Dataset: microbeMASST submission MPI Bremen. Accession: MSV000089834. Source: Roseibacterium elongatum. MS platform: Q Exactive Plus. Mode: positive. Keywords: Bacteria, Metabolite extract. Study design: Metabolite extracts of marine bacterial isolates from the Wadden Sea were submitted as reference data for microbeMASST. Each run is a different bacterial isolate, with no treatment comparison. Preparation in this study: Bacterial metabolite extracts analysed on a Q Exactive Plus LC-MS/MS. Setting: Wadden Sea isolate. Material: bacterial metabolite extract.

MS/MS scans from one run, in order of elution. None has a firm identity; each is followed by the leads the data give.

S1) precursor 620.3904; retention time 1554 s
over 60%: 184.0727 [C5H15NO4P+], 479.3714 [C29H51O5+]
25 to 60%: 109.1012 [C8H13+], 334.2396
5 to 25%: 67.0546 [C5H7+], 95.0857 [C7H11+], 173.1167 [C9H17O3+], 335.2425, 336.2372 [C16H34NO6+], 352.2499
Annotation: Tentative composition C31H59NO9P+. Estimated probability 0.69.

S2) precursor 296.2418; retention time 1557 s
over 60%: 59.0497 [C3H7O+]
25 to 60%: 117.0908 [C6H13O2+]
5 to 25%: 89.0599 [C4H9O2+], 175.1327, 251.1847 [C12H27O5+ (C2H7N lost)]
up to 5%: 57.0341, 87.0442, 133.0852 [C6H13O3+], 195.1210
Annotation: C14H34NO5+; most likely C14H30O5 as [M+NH4]+. No structure assigned. Estimated probability 0.70.
Chance of each structure for C14H30O5 [M+NH4]+: CCOCC(C)OCC(C)OCC(C)OCC(C)O: 0.27; 2-[2-[2-(2-ethoxypropoxy)propoxy]propoxy]propan-1-ol, CCOC(C)COC(C)COC(C)COC(C)CO: 0.08; CCOCCCOCCCOCCCOCCCO (in silico): 0.03; something else: 0.62

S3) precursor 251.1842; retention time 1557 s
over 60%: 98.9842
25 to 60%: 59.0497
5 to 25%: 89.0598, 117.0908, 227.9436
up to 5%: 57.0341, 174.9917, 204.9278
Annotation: The ion is C12H27O5+. Some main peaks are unassigned, so the spectrum may be mixed.

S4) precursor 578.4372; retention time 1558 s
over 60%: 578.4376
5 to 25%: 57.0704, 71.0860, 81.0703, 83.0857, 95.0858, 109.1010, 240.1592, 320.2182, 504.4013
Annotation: Candidate ion formulas, none certain: C34H60NO6+ (91% of fragment height). Under C34H60NO6+: assigned ions: 240.1592 C13H22NO3+, 109.1010 C8H13+, 95.0858 C7H11+, 83.0857 C6H11+, 81.0703 C6H9+, 71.0860 C5H11+, 57.0704 C4H9+.

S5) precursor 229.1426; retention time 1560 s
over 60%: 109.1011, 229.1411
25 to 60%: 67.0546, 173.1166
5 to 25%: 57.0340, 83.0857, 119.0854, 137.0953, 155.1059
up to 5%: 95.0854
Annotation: Candidate ion formulas, none certain: C12H21O4+ (96% of fragment height). The first would be C12H20O4 as [M+H]+. Under C12H21O4+: assigned ions: 173.1166 C9H17O3+, 155.1059 C9H15O2+, 137.0953 C9H13O+, 119.0854 C9H11+, 109.1011 C8H13+, 95.0854 C7H11+, 83.0857 C6H11+, 67.0546 C5H7+, 57.0340 C3H5O+.

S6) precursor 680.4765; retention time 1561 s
over 60%: 495.2640 [C30H40O4P+], 551.3265 [C34H48O4P+]
5 to 25%: 129.1019, 184.0727 [C5H15NO4P+], 439.2021 [C26H32O4P+], 607.3888 [C38H56O4P+ (C4H11N lost)]
up to 5%: 185.0760
Annotation: [M+NH4]+ of C42H63O4P; best candidate, uncertain: Tris(2,4-di-tert-butylphenyl)phosphate, CC(C)(C)c1ccc(OP(=O)(Oc2ccc(C(C)(C)C)cc2C(C)(C)C)Oc2ccc(C(C)(C)C)cc2C(C)(C)C)c(C(C)(C)C)c1. Likely class: Organic phosphoric acids and derivatives. Estimated probability 0.62.
Chance of each structure for C42H63O4P [M+NH4]+: Tris(2,4-di-tert-butylphenyl)phosphate, CC(C)(C)c1ccc(OP(=O)(Oc2ccc(C(C)(C)C)cc2C(C)(C)C)Oc2ccc(C(C)(C)C)cc2C(C)(C)C)c(C(C)(C)C)c1: 0.62; something else: 0.38

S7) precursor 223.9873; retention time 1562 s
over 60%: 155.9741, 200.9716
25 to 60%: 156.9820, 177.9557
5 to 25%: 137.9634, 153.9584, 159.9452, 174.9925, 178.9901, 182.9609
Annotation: Reads as inorganic or metal-containing ion. Estimated probability 0.80.

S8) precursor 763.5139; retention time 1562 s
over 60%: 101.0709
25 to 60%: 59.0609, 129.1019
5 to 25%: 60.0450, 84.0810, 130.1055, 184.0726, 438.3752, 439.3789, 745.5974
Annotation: Small ions: 129.1019 C6H13N2O+, 101.0709 C4H9N2O+, 84.0810 C5H10N+, 60.0450 C2H6NO+, 59.0609 C2H7N2+.

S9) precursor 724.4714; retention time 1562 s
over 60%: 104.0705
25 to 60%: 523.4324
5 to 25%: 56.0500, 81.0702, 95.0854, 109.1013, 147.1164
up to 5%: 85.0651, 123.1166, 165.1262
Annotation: Small ions: 147.1164 C11H15+, 109.1013 C8H13+, 104.0705 C4H10NO2+, 95.0854 C7H11+, 81.0702 C6H9+, 56.0500 C3H6N+.

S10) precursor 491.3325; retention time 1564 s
over 60%: 491.3327 [C27H48NaO6+ precursor]
25 to 60%: 181.0830 [C8H14NaO3+]
5 to 25%: 66.9661, 311.2576 [C19H35O3+]
up to 5%: 109.1009 [C8H13+], 135.1159 [C10H15+], 165.1906, 237.1101 [C11H18NaO4+], 333.2376, 463.3434
Annotation: Tentative composition C27H48NaO6+.

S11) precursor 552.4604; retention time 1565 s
over 60%: 76.0396 [C2H6NO2+], 440.2045, 496.2673
25 to 60%: 237.2203 [C16H29O+], 312.2527 [C18H34NO3+], 384.1418
5 to 25%: 57.0704 [C4H9+], 81.0700 [C6H9+], 97.1013 [C7H13+], 439.2010
Annotation: C33H62NO5+; most likely C33H61NO5 as [M+H]+. No structure assigned. Estimated probability 0.96.
Chance of each structure for C33H61NO5 [M+H]+: CC(C)CCCCCCCC=CCCC(=O)OC(CCCCCCCCCCC(C)C)CC(=O)NCC(=O)O: 0.18; 2-[8-[(Z)-pentadec-9-enoyl]oxyhexadecanoylamino]acetic acid, CCCCCC=CCCCCCCCC(=O)OC(CCCCCCCC)CCCCCCC(=O)NCC(=O)O: 0.06; 2-[8-[(Z)-hexadec-9-enoyl]oxypentadecanoylamino]acetic acid, CCCCCCC=CCCCCCCCC(=O)OC(CCCCCCC)CCCCCCC(=O)NCC(=O)O: 0.03; something else: 0.73

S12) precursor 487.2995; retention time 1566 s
over 60%: 145.0602 [C5H9N2O3+]
25 to 60%: 223.2048 [C15H27O+], 252.2312 [C16H30NO+], 280.2260 [C17H30NO2+], 367.2577 [C20H35N2O4+]
5 to 25%: 83.0857 [C6H11+], 95.0856 [C7H11+], 106.0498 [C3H8NO3+], 109.1011 [C8H13+], 205.1945 [C15H25+]
Annotation: C24H43N2O8+; most likely C24H42N2O8 as [M+H]+. No structure assigned. Estimated probability 0.81.

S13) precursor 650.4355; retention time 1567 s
over 60%: 184.0726 [C5H15NO4P+]
5 to 25%: 57.0705 [C4H9+], 81.0701 [C6H9+], 83.0858 [C6H11+], 95.0856 [C7H11+], 109.1006 [C8H13+], 240.1586 [C13H22NO3+], 495.4016, 509.4504, 552.4246 [C32H58NO6+ (CH7O3P lost)]
Annotation: C33H65NO9P+; most likely C33H64NO9P as [M+H]+. No structure assigned. Likely class: Glycerophospholipids. Estimated probability 0.78.

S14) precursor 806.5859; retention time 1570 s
over 60%: 104.0706 [C4H10NO2+]
25 to 60%: 605.5480 [C39H73O4+]
5 to 25%: 56.0501 [C3H6N+], 57.0705 [C4H9+], 71.0859 [C5H11+], 81.0701 [C6H9+], 83.0857 [C6H11+], 95.0856 [C7H11+], 97.1013 [C7H13+], 109.1011 [C8H13+]
Annotation: Tentatively the lipid PS 37:0 (C43H84NO10P, [M+H]+). Estimated probability 0.54.

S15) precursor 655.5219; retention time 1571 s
over 60%: 106.0498 [C3H8NO3+], 145.0602 [C5H9N2O3+], 280.2622 [C18H34NO+]
25 to 60%: 233.2254 [C17H29+], 251.2360 [C17H31O+], 308.2570 [C19H34NO2+], 395.2887 [C22H39N2O4+]
5 to 25%: 60.0449 [C2H6NO+], 97.1012 [C7H13+], 413.2989 [C22H41N2O5+]
Annotation: C37H71N2O7+; most likely C37H70N2O7 as [M+H]+. No structure assigned. Estimated probability 1.00.
Chance of each structure for C37H70N2O7 [M+H]+: CC(C)CCCCCCCCCCCC(=O)OC(CCCCCCCCCCCC(C)C)CC(=O)NCC(=O)NC(CO)C(=O)O: 0.30; NAGlySer 15:0/17:0, CCCCCCCCCCCCCCC(=O)OC(CCCCCCCC)CCCCCCCC(=O)NCC(=O)NC(CO)C(=O)O: 0.03; something else: 0.67

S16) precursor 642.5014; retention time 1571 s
over 60%: 106.0498 [C3H8NO3+], 145.0602 [C5H9N2O3+], 252.2312 [C16H30NO+], 280.2259 [C17H30NO2+]
25 to 60%: 223.2046 [C15H27O+], 367.2575 [C20H35N2O4+], 385.2682 [C20H37N2O5+]
5 to 25%: 60.0450 [C2H6NO+], 205.1948 [C15H25+], 298.2363 [C17H32NO3+]
Annotation: Tentative composition C35H68N3O7+. Another ion of the same compound would help confirm this. Estimated probability 0.73.

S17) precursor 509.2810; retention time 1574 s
over 60%: 509.2818 [C24H42N2NaO8+ precursor]
25 to 60%: 407.2499 [C20H36N2NaO5+], 422.2498 [C21H37NNaO6+ (C3H5NO2 lost)]
5 to 25%: 128.0314 [C3H7NNaO3+], 320.2194 [C17H31NNaO3+], 389.2382, 491.2698
up to 5%: 57.0704 [C4H9+], 81.0703 [C6H9+], 95.0858 [C7H11+]
Annotation: C24H42N2NaO8+; most likely C24H42N2O8 as [M+Na]+. No structure assigned. Another ion of the same compound would help confirm this. Estimated probability 0.76.

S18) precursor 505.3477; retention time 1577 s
over 60%: 505.3488 [C28H50NaO6+ precursor]
25 to 60%: 195.0984 [C9H16NaO3+]
5 to 25%: 251.1242 [C12H20NaO4+], 311.2565
up to 5%: 83.0858 [C6H11+], 229.1428 [C12H21O4+], 299.1823, 320.1280, 333.2379, 349.1658
Annotation: C28H50NaO6+; most likely C28H50O6 as [M+Na]+. No structure assigned. Estimated probability 0.79.

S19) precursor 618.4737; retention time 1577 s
over 60%: 334.2395 [C17H36NO3S+]
25 to 60%: 267.2307 [C17H31O2+]
5 to 25%: 124.0059 [C2H6NO3S+], 252.2675 [C17H34N+], 284.2571 [C17H34NO2+], 352.2497, 376.2501 [C19H38NO4S+], 600.4632 [C34H66NO5S+ (H2O lost)]
up to 5%: 95.0857 [C7H11+], 109.1011 [C8H13+]
Annotation: C34H68NO6S+; most likely C34H67NO6S as [M+H]+. No structure assigned. Estimated probability 0.93.
Chance of each structure for C34H67NO6S [M+H]+: CC(C)CCCCCCCCCCCC(=O)CC(=O)NC(CS(=O)(=O)O)C(O)CCCCCCCCCCCC(C)C (in silico): 0.10; something else: 0.90

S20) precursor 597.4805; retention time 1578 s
over 60%: 130.0495 [C5H8NO3+]
25 to 60%: 84.0447 [C4H6NO+], 115.0864 [C5H11N2O+], 129.0654 [C5H9N2O2+], 147.0758 [C5H11N2O3+], 240.2309
5 to 25%: 70.0653 [C4H8N+], 101.0710 [C4H9N2O+], 109.1009 [C8H13+], 258.2407
Annotation: C34H65N2O6+; most likely C34H64N2O6 as [M+H]+. No structure assigned. Estimated probability 0.79.
Chance of each structure for C34H64N2O6 [M+H]+: CCCCCCCCCCCCCC(=O)OC(CCCCCCCCCCCC)CC(=O)NC(CCC(N)=O)C(=O)O (in silico): 0.08; CC(C)CCCCCCCCCCC(=O)OC(CCCCCCCCCC(C)C)CC(=O)NC(CCC(N)=O)C(=O)O (in silico): 0.04; something else: 0.88

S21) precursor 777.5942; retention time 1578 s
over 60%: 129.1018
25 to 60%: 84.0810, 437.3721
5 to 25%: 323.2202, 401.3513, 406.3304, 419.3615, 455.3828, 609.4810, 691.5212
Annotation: Small ions: 129.1018 C6H13N2O+, 84.0810 C5H10N+. Possible markers: 84.0810 (lysine or pipecolate immonium).

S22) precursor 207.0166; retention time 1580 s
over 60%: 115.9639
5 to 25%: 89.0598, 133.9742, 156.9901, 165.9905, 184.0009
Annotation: Reads as inorganic or metal-containing ion. Estimated probability 0.80.

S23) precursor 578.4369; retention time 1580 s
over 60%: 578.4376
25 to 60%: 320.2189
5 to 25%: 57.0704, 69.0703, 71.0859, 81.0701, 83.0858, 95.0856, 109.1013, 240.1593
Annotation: Small ions: 109.1013 C8H13+, 95.0856 C7H11+, 83.0858 C6H11+, 81.0701 C6H9+, 71.0859 C5H11+, 69.0703 C5H9+, 57.0704 C4H9+. Candidate ion formulas, none certain: C34H60NO6+ (94% of fragment height).

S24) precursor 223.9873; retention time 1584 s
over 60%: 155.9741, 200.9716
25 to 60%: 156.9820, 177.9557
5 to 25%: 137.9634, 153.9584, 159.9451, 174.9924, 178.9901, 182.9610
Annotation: Reads as inorganic or metal-containing ion. Estimated probability 0.80.

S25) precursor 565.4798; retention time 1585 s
over 60%: 282.2780, 310.3090
25 to 60%: 69.0702 [C5H9+], 81.0701 [C6H9+], 83.0857 [C6H11+], 95.0856 [C7H11+], 97.1012 [C7H13+], 109.1011 [C8H13+], 121.1008 [C9H13+], 311.2563
Annotation: The ion is C35H65O5+. Estimated probability 0.92.

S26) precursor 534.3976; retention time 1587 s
over 60%: 103.0389 [C4H7O3+], 109.1012 [C8H13+], 465.3562
25 to 60%: 67.0547 [C5H7+], 81.0702 [C6H9+], 95.0854 [C7H11+], 173.1163 [C9H17O3+], 229.1423 [C12H21O4+], 311.2574 [C19H35O3+], 393.2951
Annotation: Tentative composition C28H56NO8+. Estimated probability 0.77.

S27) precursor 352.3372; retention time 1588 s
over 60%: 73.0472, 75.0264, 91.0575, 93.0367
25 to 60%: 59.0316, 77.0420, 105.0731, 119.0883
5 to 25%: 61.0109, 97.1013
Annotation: Small ions: 97.1013 C7H13+.

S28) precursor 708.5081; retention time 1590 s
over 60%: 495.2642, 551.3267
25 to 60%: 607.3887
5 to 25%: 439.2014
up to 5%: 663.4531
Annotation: Candidate ion formulas, none certain: C44H71NO4P+ (96% of fragment height).

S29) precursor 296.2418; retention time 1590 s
over 60%: 59.0497 [C3H7O+]
25 to 60%: 117.0907 [C6H13O2+]
5 to 25%: 87.0442 [C4H7O2+], 89.0599 [C4H9O2+], 251.1845 [C12H27O5+ (C2H7N lost)]
up to 5%: 135.1012, 175.1324
Annotation: C14H34NO5+; most likely C14H30O5 as [M+NH4]+. No structure assigned. Estimated probability 0.71.
Chance of each structure for C14H30O5 [M+NH4]+: CCOCC(C)OCC(C)OCC(C)OCC(C)O: 0.27; 2-[2-[2-(2-ethoxypropoxy)propoxy]propoxy]propan-1-ol, CCOC(C)COC(C)COC(C)COC(C)CO: 0.08; CCOCCCOCCCOCCCOCCCO (in silico): 0.03; something else: 0.62

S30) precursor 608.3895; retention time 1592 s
over 60%: 145.0602, 184.0727 [C5H15NO4P+], 467.3708 [C28H51O5+]
25 to 60%: 109.1011 [C8H13+], 496.2676 [C22H43NO9P+]
5 to 25%: 81.0703 [C6H9+], 95.0857 [C7H11+], 173.1165 [C9H17O3+], 368.2611, 440.2048 [C18H35NO9P+]
Annotation: The ion is C30H59NO9P+. Likely class: Glycerophospholipids. Estimated probability 0.99.

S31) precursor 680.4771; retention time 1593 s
over 60%: 495.2643 [C30H40O4P+], 551.3268 [C34H48O4P+]
25 to 60%: 129.1020
5 to 25%: 84.0809, 130.1056, 184.0727 [C5H15NO4P+], 438.3754, 439.2016 [C26H32O4P+], 607.3879 [C38H56O4P+ (C4H11N lost)]
up to 5%: 420.3672
Annotation: Tentative composition C42H67NO4P+. Another ion of the same compound would help confirm this. Estimated probability 0.71.

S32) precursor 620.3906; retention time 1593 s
over 60%: 184.0727 [C5H15NO4P+], 479.3713 [C29H51O5+]
25 to 60%: 109.1011 [C8H13+], 334.2396, 336.2378 [C16H34NO6+]
5 to 25%: 81.0701 [C6H9+], 95.0856 [C7H11+], 335.2431, 352.2502, 602.4650
Annotation: Tentative composition C31H59NO9P+. Estimated probability 0.69.

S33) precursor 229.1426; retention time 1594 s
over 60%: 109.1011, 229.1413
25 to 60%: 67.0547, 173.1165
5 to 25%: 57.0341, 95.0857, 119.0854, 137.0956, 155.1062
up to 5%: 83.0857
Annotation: Candidate ion formulas, none certain: C12H21O4+ (88% of fragment height). The first would be C12H20O4 as [M+H]+. Under C12H21O4+: fragments: 173.1165 C9H17O3+, 155.1062 C9H15O2+, 137.0956 C9H13O+, 119.0854 C9H11+, 109.1011 C8H13+, 95.0857 C7H11+, 83.0857 C6H11+, 67.0547 C5H7+, 57.0341 C3H5O+.

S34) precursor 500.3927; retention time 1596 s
over 60%: 229.1427 [C12H21O4+], 311.2568 [C19H35O3+]
25 to 60%: 109.1012 [C8H13+], 173.1167 [C9H17O3+], 465.3563 [C28H49O5+ (H2O + NH3 lost)]
5 to 25%: 67.0546 [C5H7+], 81.0702 [C6H9+], 95.0856 [C7H11+], 97.1014 [C7H13+], 155.1061 [C9H15O2+]
Annotation: C28H54NO6+; most likely C28H50O6 as [M+NH4]+. No structure assigned. Estimated probability 0.97.
